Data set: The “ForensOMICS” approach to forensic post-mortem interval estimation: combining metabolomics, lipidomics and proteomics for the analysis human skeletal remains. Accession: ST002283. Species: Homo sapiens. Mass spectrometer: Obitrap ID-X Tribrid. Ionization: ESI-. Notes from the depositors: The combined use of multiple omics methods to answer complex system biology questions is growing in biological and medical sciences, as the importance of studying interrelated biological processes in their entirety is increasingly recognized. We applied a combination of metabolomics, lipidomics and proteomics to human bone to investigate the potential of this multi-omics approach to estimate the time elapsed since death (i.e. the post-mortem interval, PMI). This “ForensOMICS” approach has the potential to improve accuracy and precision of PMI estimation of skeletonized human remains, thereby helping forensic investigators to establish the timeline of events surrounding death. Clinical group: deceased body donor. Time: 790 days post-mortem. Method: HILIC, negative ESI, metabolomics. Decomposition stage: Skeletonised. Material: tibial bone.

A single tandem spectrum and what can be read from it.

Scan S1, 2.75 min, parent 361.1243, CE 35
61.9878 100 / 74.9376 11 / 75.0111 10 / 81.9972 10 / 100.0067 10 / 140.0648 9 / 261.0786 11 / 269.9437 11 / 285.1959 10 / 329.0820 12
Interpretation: Ranked ion formulas (unconfirmed): C18H21N2O4S-, score 0.14. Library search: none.
